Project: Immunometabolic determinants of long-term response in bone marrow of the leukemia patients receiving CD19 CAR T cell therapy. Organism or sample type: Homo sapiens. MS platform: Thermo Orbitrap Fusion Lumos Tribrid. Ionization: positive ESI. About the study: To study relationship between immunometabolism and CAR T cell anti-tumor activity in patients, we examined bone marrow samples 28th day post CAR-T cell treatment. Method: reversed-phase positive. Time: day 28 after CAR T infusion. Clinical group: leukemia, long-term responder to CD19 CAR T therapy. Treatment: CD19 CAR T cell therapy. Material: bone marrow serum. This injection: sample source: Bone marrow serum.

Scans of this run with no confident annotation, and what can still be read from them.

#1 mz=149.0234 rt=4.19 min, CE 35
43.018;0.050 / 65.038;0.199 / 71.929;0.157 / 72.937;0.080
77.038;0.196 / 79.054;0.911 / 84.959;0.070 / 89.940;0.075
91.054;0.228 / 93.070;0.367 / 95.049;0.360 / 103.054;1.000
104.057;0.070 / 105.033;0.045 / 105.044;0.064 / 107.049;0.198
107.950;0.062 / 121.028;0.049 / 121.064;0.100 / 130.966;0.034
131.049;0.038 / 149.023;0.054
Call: Ion formula probably C8H5O3+. Some main peaks are unassigned, so the spectrum may be mixed. The spectrum may be mixed.

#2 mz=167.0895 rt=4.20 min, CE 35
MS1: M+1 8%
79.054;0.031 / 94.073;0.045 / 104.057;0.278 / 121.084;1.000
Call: Ion formula C9H12NO2+; adduct and structure open. What was isolated is the M+1 isotope of that ion.

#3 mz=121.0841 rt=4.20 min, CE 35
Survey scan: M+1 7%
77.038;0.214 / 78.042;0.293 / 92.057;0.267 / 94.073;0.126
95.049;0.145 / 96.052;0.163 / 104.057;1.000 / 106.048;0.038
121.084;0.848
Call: Ion formula C8H10N+; adduct and structure open. What was isolated is the M+1 isotope of that ion.

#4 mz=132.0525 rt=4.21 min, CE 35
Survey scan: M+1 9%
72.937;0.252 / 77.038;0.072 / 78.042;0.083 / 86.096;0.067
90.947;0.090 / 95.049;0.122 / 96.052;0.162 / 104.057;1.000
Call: Ion formula C9H7O+; adduct and structure open. What was isolated is the M+1 isotope of that ion.

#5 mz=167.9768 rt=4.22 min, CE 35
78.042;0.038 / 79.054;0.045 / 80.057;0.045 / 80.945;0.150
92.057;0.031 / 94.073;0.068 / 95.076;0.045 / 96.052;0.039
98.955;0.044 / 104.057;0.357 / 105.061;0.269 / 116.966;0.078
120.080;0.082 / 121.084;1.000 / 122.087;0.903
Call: Reads as inorganic or metal-containing ion. This scan alone may not settle the call. The spectrum may be mixed.

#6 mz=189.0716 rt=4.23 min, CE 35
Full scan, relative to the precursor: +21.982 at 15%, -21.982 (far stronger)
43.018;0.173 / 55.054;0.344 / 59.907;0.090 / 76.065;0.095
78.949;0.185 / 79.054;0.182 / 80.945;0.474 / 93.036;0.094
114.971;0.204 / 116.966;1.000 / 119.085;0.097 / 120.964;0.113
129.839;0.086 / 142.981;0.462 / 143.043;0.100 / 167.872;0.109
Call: Reads as inorganic or metal-containing ion.

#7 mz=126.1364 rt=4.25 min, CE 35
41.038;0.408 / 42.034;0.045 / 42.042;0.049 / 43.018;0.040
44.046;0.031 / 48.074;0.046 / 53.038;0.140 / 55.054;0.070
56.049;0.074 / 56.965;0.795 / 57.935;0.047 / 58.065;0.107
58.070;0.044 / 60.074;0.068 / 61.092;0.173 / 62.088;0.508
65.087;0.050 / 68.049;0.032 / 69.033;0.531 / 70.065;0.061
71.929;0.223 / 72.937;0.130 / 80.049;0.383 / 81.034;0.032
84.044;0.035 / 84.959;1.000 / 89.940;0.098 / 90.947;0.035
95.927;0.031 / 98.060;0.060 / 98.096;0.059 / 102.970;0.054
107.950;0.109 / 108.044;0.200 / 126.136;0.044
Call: No annotation. The spectrum may be mixed.

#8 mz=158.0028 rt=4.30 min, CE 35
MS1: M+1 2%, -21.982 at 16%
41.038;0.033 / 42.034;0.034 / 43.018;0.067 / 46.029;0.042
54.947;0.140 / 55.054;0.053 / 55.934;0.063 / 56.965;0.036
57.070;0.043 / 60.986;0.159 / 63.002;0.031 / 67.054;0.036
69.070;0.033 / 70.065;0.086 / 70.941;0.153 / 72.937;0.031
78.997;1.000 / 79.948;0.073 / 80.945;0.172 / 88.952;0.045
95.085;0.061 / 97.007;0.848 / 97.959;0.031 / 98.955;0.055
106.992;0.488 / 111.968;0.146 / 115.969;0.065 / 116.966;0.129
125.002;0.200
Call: Low-mass fragments fit 43.018 C2H3O+.

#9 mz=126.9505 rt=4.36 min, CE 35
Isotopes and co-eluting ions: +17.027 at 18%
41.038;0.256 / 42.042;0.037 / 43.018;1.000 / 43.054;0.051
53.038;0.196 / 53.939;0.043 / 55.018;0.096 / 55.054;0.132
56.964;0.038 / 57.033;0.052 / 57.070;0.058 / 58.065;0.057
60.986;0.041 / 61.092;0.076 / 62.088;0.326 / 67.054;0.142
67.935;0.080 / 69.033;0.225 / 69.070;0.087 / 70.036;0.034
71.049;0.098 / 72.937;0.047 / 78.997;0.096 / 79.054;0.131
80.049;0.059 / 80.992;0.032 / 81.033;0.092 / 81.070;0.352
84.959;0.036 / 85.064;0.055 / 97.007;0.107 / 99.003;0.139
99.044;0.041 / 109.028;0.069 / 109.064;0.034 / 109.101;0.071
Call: Not annotated.

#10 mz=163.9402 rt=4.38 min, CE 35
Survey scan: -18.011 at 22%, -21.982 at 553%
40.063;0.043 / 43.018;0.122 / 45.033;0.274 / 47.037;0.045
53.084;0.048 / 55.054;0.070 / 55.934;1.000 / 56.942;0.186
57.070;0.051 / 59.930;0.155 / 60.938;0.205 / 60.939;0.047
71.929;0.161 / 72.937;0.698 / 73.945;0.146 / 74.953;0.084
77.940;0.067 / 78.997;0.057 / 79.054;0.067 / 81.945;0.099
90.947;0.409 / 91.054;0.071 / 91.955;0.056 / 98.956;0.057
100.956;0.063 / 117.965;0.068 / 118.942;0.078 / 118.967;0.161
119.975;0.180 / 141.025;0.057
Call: Reads as inorganic or metal-containing ion.

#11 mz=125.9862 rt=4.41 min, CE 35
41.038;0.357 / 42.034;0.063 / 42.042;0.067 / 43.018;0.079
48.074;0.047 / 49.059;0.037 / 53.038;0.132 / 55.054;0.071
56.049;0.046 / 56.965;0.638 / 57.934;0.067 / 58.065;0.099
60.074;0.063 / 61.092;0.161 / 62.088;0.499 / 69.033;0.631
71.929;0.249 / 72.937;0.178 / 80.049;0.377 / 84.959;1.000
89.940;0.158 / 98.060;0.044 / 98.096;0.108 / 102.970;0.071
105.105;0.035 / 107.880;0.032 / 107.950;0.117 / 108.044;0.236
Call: Probably not a sample metabolite as such: calcium adduct ion, CaC3H4NO2+. The spectrum may be mixed.

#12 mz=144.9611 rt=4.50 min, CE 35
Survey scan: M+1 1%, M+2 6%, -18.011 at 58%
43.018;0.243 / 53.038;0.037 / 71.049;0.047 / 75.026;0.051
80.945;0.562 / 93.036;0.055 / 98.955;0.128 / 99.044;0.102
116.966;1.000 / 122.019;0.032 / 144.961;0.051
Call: Precursor loses CO to 116.966, CH2O2 to 98.955, CH2O2 + H2O to 80.945.

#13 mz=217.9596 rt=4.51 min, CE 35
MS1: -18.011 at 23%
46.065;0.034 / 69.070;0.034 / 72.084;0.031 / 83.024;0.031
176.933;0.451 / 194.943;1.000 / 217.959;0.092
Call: Probably not a sample metabolite as such: salt cluster ion, C4H7NO3NaK2+.

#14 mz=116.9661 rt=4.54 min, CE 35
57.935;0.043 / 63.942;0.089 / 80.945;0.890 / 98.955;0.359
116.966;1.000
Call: Reads as inorganic or metal-containing ion.

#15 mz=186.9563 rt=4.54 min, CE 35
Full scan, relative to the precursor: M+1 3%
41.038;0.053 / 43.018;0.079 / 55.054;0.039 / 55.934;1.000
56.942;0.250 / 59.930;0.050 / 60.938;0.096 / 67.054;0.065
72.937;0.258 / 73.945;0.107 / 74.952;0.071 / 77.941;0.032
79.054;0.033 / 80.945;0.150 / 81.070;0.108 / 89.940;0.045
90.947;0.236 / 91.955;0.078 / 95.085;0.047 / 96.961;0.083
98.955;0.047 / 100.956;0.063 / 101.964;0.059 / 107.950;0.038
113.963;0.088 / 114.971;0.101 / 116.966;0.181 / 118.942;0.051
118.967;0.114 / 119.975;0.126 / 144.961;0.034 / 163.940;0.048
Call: Reads as inorganic or metal-containing ion.

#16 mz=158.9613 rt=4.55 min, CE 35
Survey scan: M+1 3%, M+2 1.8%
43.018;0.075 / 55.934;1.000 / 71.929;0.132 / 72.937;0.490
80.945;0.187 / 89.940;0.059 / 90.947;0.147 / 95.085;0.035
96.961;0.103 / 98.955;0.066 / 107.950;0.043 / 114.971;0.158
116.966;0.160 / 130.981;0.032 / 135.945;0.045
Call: Reads as inorganic or metal-containing ion.
